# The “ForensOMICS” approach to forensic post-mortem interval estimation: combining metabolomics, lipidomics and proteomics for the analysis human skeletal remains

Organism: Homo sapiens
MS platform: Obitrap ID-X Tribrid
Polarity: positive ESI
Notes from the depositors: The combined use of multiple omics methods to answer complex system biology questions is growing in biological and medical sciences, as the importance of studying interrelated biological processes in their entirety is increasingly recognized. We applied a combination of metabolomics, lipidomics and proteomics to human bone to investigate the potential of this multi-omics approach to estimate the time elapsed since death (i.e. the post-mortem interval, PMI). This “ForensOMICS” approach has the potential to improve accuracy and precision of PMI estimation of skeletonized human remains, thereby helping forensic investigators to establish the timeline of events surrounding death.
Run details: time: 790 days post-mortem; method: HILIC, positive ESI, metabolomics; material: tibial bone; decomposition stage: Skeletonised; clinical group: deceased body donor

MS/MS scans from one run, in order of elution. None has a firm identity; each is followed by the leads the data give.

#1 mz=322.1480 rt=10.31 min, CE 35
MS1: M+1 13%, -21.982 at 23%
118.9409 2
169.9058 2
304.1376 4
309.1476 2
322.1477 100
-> Tentative composition C12H21N5NaO4+. A better scan would help confirm this.

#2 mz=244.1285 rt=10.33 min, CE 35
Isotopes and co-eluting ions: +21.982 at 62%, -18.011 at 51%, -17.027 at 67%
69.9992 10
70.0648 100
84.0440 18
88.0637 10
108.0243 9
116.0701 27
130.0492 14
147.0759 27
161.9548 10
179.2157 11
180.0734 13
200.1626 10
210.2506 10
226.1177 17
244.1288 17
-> Likely formula C10H17N3O4 ([M+H]+, ion C10H18N3O4+). Likely class: Carboxylic acids and derivatives.
Possible structures for C10H17N3O4 [M+H]+ (probability): 0.12 Pro-Gln, NC(=O)CCC(NC(=O)C1CCCN1)C(=O)O; 0.05 Pro-Gly-Ala, CC(NC(=O)CNC(=O)C1CCCN1)C(=O)O; 0.04 Prolyl-Gamma-glutamate, NC(CCC(=O)NC(=O)C1CCCN1)C(=O)O; 0.79 not listed
Peak formulas, by exact mass: 70.0648 C4H8N+; 84.0440 C4H6NO+; 116.0701 C5H10NO2+; 130.0492 C5H8NO3+; 147.0759 C5H11N2O3+; 226.1177 C10H16N3O3+; 244.1288 precursor

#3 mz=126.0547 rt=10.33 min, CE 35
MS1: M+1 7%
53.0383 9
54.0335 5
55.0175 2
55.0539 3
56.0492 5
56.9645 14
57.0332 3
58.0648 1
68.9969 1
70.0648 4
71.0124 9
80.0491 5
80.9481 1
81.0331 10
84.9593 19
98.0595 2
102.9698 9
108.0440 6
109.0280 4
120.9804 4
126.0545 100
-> Likely formula C6H7NO2 ([M+H]+, ion C6H8NO2+).
Possible structures for C6H7NO2 [M+H]+ (probability): 0.09 7-methyl-4H-1,4-oxazepin-5-one, CC1=CC(=O)NC=CO1; 0.06 2-methyl-4H-1,4-oxazepin-5-one, CC1=CNC(=O)C=CO1; 0.04 Cc1occc(=O)c1N (in silico); 0.03 2-methyl-1,4-oxazepin-6-ol, CC1=CN=CC(O)=CO1; 0.03 Cc1c(N)occc1=O (in silico); 0.75 not listed
Peak formulas, by exact mass: 53.0383 C4H5+; 54.0335 C3H4N+; 55.0175 C3H3O+; 55.0539 C4H7+; 56.0492 C3H6N+; 57.0332 C3H5O+; 68.9969 C3HO2+; 70.0648 C4H8N+; 71.0124 C3H3O2+; 80.0491 C5H6N+; 81.0331 C5H5O+; 98.0595 C5H8NO+; 108.0440 C6H6NO+; 109.0280 C6H5O2+; 126.0545 precursor

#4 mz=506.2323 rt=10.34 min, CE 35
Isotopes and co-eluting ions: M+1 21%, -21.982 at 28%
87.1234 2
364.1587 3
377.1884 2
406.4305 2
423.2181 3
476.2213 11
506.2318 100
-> Precursor loses CH2O to 476.2213, C5H7NO3 to 377.1884.

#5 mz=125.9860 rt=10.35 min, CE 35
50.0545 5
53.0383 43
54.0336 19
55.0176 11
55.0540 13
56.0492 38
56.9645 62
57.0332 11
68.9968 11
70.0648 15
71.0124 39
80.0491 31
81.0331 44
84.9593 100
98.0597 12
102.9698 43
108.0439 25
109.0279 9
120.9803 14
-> Not annotated. The spectrum may be mixed.

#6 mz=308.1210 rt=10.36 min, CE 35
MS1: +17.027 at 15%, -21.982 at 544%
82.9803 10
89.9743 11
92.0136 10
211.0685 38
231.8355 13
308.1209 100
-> Tentative composition C12H19N3NaO5+.
Possible structures for C12H19N3O5 [M+Na]+ (probability): 0.47 Glycyl-prolyl-hydroxyproline, NCC(=O)N1CCCC1C(=O)N1CC(O)CC1C(=O)O; 0.53 not listed
Peak formulas, by exact mass: 211.0685 C7H12N2NaO4+; 308.1209 precursor

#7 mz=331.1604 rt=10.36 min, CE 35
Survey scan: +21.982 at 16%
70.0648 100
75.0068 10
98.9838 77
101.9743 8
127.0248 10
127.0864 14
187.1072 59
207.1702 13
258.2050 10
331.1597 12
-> Unassigned.

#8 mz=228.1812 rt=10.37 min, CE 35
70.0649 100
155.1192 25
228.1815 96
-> Likely formula C10H21N5O ([M+H]+, ion C10H22N5O+). Likely class: Carboxylic acids and derivatives. A better scan would help confirm this. The spectrum may be mixed.
Possible structures for C10H21N5O [M+H]+ (probability): 0.14 N=C(N)NCCCCNC(=O)C1CCCN1 (in silico); 0.86 not listed
Peak formulas, by exact mass: 70.0649 C4H8N+; 228.1815 precursor
